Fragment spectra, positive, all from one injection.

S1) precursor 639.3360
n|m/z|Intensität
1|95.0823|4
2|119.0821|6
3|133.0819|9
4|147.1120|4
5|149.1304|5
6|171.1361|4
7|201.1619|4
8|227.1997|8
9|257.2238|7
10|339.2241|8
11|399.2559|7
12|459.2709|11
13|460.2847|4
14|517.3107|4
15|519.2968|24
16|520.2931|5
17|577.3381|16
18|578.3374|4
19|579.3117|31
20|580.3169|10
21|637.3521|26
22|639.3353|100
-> Tentative composition C31H52NaO12+. A better scan would help confirm this. Retention 392 s.
Peak assignments: 639.3353: C31H52NaO12+ (precursor); 579.3117: C29H48NaO10+ (loss of C2H4O2); 577.3381: C30H50NaO9+ (loss of CH2O3); 519.2968: C29H43O8+ (loss of C2H9NaO4); 459.2709: C25H40NaO6+ (loss of C6H12O6); 399.2559: C18H39O9+; 339.2241: C21H32NaO2+; 227.1997: C14H27O2+; 171.1361: C10H19O2+

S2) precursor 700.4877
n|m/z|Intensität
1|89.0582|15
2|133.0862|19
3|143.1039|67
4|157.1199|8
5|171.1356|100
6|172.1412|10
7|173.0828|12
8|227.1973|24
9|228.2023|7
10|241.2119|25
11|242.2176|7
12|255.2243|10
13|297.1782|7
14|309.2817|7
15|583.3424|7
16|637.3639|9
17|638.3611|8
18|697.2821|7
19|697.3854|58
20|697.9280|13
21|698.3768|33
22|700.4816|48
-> Tentative composition C34H70NO13+. Retention 392 s.

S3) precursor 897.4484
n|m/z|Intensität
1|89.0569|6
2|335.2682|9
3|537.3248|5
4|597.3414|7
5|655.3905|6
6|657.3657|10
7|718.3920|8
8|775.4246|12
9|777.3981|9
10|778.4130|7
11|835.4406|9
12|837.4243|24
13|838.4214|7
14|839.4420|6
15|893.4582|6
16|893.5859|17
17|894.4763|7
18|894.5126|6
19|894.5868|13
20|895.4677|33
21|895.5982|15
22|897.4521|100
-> Tentative composition C43H70NaO18+. A better scan would help confirm this. Retention 392 s.
Peak assignments: 835.4406: C42H68NaO15+ (loss of CH2O3)

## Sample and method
Species: Homo sapiens
MS platform: maXis impact HD
Preparation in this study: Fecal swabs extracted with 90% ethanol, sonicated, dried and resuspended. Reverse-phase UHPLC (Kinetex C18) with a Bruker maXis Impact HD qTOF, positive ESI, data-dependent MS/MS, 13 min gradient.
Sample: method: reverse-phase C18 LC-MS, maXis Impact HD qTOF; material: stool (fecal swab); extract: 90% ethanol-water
Title: American Gut Phase 1 - Metabolomics
Keywords: human, stool, fecal, metabolome
MassIVE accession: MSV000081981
